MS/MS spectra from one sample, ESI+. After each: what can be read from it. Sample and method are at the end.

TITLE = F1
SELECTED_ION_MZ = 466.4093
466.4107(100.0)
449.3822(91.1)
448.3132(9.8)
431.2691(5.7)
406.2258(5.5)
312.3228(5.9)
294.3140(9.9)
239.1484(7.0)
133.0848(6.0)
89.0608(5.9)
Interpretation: Losses from the precursor: NH3 to 449.3822. [M+NH4]+ of C25H52O6; a weak lead is CCCCCCCCCCCCCCCOCCOCCOCCOCCOCCO or something close to it. Estimated probability 0.54. Eluted at 3.1 min.
Ranked candidates for C25H52O6 [M+NH4]+: CCCCCCCCCCCCCCCOCCOCCOCCOCCOCCO, p=54% | none of these, p=46%

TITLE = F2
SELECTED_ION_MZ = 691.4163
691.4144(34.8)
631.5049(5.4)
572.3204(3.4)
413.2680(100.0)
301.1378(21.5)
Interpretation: Ion formula probably C40H60NaO8+. A better scan would help confirm this. Estimated probability 0.77. Eluted at 3.2 min.

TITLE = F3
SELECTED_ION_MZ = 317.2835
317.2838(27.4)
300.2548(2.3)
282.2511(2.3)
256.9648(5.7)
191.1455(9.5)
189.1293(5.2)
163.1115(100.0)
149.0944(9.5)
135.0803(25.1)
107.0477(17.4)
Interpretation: Ion formula probably C22H37O+. This ion alone may not settle the call. Estimated probability 0.52. Eluted at 3.2 min.

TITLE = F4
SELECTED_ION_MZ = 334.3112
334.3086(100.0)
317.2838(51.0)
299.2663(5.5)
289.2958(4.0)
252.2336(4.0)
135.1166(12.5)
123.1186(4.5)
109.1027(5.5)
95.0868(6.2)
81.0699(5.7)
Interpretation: Losses from the precursor: NH3 to 317.2838. Ion formula probably C22H40NO+. A better scan would help confirm this. Estimated probability 0.68. Eluted at 3.2 min.

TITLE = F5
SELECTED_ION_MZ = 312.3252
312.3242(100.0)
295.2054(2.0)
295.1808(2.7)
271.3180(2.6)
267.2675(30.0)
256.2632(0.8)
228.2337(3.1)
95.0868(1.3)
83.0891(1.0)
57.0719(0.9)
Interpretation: Losses from the precursor: C2H7N to 267.2675. Tentative formulas, best first: C20H42NO+ (score 0.13, explains 27%). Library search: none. Eluted at 3.3 min.

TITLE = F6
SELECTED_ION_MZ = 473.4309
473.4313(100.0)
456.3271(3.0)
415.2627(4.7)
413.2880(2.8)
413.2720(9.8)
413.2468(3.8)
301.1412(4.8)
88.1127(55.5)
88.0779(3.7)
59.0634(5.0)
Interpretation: Low-mass fragments fit 88.1127 C5H14N+. Tentative formulas, best first: C27H57N2O4+ (score 0.11, explains 29%). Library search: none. Eluted at 3.3 min.

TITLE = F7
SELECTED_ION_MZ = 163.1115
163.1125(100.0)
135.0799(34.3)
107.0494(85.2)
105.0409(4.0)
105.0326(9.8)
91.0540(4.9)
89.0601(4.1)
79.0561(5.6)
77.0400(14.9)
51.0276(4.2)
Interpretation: Losses from the precursor: C2H4 to 135.0799, C4H8 to 107.0494. Ion formula probably C11H15O+. A better scan would help confirm this. Estimated probability 0.89. Eluted at 3.3 min.

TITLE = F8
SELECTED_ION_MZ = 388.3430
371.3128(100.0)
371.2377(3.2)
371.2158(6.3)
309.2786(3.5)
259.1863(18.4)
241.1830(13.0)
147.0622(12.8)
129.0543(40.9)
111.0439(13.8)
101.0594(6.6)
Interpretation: Ion formula probably C22H46NO4+. This ion alone may not settle the call. Eluted at 3.4 min.

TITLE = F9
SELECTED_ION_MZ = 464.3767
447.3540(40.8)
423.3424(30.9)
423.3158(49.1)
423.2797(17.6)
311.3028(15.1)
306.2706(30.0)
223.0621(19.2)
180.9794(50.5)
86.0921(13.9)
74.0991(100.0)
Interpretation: Likely siloxane background ion. A better scan would help confirm this. Estimated probability 0.87. Eluted at 3.4 min.

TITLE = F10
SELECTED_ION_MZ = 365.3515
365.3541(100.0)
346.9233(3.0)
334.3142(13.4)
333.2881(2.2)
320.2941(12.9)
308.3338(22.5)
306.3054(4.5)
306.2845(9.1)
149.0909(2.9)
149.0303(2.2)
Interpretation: Losses from the precursor: C2H7N to 320.2941. Ion formula probably C23H45N2O+. A better scan would help confirm this. Eluted at 3.4 min.

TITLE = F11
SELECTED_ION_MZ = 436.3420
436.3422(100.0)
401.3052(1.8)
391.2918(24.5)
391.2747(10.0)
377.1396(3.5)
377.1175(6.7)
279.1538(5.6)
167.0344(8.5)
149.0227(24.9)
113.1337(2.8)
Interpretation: Peaks explained: 401.3052 C26H41O3+, 167.0344 C8H7O4+, 149.0227 C8H5O3+. C26H46NO4+; most likely C26H42O4 as [M+NH4]+. No structure assigned. Eluted at 3.4 min.

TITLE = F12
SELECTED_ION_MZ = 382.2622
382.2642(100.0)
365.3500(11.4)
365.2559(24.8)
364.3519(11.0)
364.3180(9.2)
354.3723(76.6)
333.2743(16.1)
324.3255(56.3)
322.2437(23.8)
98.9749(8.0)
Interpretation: Formula: undetermined. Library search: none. Eluted at 3.5 min.

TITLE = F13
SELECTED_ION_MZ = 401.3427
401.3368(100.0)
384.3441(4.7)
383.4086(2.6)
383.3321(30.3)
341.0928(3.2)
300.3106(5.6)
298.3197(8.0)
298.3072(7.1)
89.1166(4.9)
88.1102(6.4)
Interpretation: Losses from the precursor: H2O to 383.3321. Formula: undetermined. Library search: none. Eluted at 3.5 min.

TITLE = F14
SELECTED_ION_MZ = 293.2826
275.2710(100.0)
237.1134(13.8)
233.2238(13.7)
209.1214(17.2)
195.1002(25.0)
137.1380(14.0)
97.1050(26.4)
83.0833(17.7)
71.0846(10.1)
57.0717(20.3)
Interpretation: Losses from the precursor: H2O to 275.2710. Low-mass fragments fit 71.0846 C5H11+. Formula: undetermined. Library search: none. Eluted at 3.6 min.

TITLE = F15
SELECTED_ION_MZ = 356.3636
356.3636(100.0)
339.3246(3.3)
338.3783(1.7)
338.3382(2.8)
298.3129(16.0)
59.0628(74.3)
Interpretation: Ion formula probably C21H46N3O+. This ion alone may not settle the call. Eluted at 3.6 min.

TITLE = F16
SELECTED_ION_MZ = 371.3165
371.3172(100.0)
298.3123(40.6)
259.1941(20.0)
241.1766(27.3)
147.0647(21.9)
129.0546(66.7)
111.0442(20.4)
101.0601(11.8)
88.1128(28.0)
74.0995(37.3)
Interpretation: Assigned ions: 147.0647 C6H11O4+, 129.0546 C6H9O3+, 111.0442 C6H7O2+, 101.0601 C5H9O2+. C22H43O4+; most likely C22H42O4 as [M+H]+. No structure assigned. Eluted at 3.6 min.

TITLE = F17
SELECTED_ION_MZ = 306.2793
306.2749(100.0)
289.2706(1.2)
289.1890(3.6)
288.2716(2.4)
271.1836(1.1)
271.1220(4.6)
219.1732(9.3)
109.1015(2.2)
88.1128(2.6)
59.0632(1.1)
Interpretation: Low-mass fragments fit 109.1015 C8H13+, 88.1128 C5H14N+. Formula: undetermined. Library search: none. Eluted at 3.7 min.

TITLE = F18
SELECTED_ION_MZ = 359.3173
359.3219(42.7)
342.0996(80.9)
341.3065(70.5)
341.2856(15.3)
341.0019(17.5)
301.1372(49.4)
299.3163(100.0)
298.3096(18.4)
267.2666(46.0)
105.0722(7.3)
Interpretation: Losses from the precursor: H2O to 341.3065. Ion formula probably C21H43O4+. Eluted at 3.7 min.

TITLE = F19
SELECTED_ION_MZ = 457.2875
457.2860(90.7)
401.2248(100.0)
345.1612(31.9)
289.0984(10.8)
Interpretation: Losses from the precursor: C4H8 to 401.2248. Main product ions: 401.2248 C24H34O3P+, 345.1612 C20H26O3P+, 289.0984 C16H18O3P+. C28H42O3P+; most likely C28H41O3P as [M+H]+. No structure assigned. Estimated probability 0.71. Eluted at 3.7 min.
Ranked candidates for C28H41O3P [M+H]+: CC(C)(C)c1cc(C(C)(C)C)c2op(O)oc3c(C(C)(C)C)cc(C(C)(C)C)cc3c2c1, p=27% | none of these, p=73%

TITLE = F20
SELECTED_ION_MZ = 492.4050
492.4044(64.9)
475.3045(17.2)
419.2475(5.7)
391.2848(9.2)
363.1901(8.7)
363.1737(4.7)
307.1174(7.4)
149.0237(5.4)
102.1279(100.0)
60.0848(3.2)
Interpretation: Ion formula probably C30H54NO4+. A better scan would help confirm this. Estimated probability 0.80. Eluted at 3.7 min.

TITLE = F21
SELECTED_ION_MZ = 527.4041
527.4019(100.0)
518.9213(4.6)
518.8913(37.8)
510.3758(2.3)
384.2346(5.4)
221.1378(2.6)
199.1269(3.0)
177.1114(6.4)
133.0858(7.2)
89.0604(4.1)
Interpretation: Low-mass fragments fit 133.0858 C6H13O3+, 89.0604 C4H9O2+. Often a marker: 133.0858 (polyethylene glycol unit); isomers are possible. Formula: undetermined. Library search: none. Eluted at 3.7 min.

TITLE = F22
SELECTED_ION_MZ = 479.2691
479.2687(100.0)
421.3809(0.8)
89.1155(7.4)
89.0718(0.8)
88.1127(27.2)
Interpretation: Ion formula probably C28H41NaO3P+. This ion alone may not settle the call. Eluted at 3.7 min.

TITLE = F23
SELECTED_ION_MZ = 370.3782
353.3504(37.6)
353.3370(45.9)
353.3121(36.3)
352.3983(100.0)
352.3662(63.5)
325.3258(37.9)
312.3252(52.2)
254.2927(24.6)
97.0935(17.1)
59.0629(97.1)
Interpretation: Losses from the precursor: NH3 to 353.3504, H2O to 352.3662. Formula: undetermined. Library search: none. Eluted at 3.8 min.

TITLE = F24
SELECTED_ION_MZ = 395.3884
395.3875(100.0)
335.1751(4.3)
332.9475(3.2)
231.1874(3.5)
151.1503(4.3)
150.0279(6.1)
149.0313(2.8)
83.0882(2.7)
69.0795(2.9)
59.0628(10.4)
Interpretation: Ion formula probably C26H51O2+. A better scan would help confirm this. Eluted at 3.8 min.

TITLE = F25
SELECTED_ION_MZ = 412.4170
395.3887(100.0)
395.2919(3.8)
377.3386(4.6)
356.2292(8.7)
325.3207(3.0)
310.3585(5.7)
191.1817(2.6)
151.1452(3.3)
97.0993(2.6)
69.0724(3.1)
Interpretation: Losses from the precursor: NH3 to 395.3887. Tentative formulas, best first: C26H54NO2+ (score 0.51, explains 33%). If right, neutral C26H53NO2, [M+H]+. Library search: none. Eluted at 3.8 min.

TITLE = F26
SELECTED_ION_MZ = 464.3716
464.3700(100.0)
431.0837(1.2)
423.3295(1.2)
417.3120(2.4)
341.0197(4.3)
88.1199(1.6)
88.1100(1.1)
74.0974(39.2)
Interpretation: Ion formula probably C28H50NO4+. A better scan would help confirm this. Eluted at 3.8 min.

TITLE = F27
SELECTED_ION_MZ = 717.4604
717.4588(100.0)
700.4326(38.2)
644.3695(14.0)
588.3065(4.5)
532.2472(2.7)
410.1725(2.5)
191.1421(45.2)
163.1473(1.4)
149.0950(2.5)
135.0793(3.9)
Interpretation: Losses from the precursor: NH3 to 700.4326. Fragments: 700.4326 C42H58N3O6+, 191.1421 C13H19O+. Tentatively Antioxidant TH-1790, Cc1cc(C(C)(C)C)c(O)c(C)c1Cn1c(=O)n(Cc2c(C)cc(C(C)(C)C)c(O)c2C)c(=O)n(Cc2c(C)cc(C(C)(C)C)c(O)c2C)c1=O (C42H57N3O6, [M+NH4]+). Likely class: Benzene and substituted derivatives. Estimated probability 0.65. Eluted at 3.8 min.
Ranked candidates for C42H57N3O6 [M+NH4]+: Antioxidant TH-1790, Cc1cc(C(C)(C)C)c(O)c(C)c1Cn1c(=O)n(Cc2c(C)cc(C(C)(C)C)c(O)c2C)c(=O)n(Cc2c(C)cc(C(C)(C)C)c(O)c2C)c1=O, p=65% | none of these, p=35%

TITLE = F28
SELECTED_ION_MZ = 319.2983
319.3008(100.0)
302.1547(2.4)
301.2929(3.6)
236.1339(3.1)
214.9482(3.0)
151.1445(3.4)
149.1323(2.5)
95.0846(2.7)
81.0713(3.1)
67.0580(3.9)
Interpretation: Ion formula probably C22H39O+. This ion alone may not settle the call. Eluted at 3.9 min.

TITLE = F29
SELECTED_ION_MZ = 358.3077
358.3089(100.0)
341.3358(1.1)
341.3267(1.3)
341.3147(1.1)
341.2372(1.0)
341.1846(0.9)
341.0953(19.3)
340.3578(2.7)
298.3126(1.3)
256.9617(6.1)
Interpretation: Ion formula C22H41NNaO+; adduct and structure open. This ion alone may not settle the call. Eluted at 3.9 min.

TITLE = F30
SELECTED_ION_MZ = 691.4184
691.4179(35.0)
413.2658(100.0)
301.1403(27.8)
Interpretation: Ion formula probably C40H60NaO8+. Estimated probability 0.84. Eluted at 3.9 min.

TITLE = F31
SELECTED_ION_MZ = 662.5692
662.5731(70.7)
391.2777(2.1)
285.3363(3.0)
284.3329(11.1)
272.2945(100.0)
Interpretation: Tentative formulas, best first: C41H76NO5+ (score 0.11, explains 62%). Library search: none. Eluted at 4.0 min.

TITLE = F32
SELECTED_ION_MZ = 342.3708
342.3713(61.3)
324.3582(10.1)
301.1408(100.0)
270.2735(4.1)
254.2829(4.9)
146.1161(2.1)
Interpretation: Ion formula probably C22H48NO+. Eluted at 4.2 min.

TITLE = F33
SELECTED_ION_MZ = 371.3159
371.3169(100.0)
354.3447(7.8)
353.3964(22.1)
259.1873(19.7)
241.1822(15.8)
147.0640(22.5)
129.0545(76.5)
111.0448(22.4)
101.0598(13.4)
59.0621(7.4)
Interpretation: Tentatively Di(2-ethylhexyl) adipate, CCCCC(CC)COC(=O)CCCCC(=O)OCC(CC)CCCC (C22H42O4, [M+H]+). Likely class: Fatty Acyls. A better scan would help confirm this. Estimated probability 0.50. Eluted at 4.2 min.
Ranked candidates for C22H42O4 [M+H]+: Di(2-ethylhexyl) adipate, CCCCC(CC)COC(=O)CCCCC(=O)OCC(CC)CCCC, p=50% | Dioctyl adipate, CCCCCCCCOC(=O)CCCCC(=O)OCCCCCCCC, p=11% | none of these, p=39%

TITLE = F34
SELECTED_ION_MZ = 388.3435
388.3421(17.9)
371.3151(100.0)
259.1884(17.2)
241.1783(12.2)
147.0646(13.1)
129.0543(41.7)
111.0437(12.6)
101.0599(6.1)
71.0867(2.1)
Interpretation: Losses from the precursor: NH3 to 371.3151. Main product ions: 371.3151 C22H43O4+, 129.0543 C6H9O3+. [M+NH4]+ of C22H42O4, probably Di(2-ethylhexyl) adipate, CCCCC(CC)COC(=O)CCCCC(=O)OCC(CC)CCCC. Likely class: Fatty Acyls. Estimated probability 0.85. Eluted at 4.2 min.
Ranked candidates for C22H42O4 [M+NH4]+: Di(2-ethylhexyl) adipate, CCCCC(CC)COC(=O)CCCCC(=O)OCC(CC)CCCC, p=85% | Dioctyl adipate, CCCCCCCCOC(=O)CCCCC(=O)OCCCCCCCC, p=7% | none of these, p=8%

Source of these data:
Species: Mus musculus
This injection: material: dorsal root ganglia; treatment: high-fat diet; strain: C57BL/6; time: 16 weeks of age
Title: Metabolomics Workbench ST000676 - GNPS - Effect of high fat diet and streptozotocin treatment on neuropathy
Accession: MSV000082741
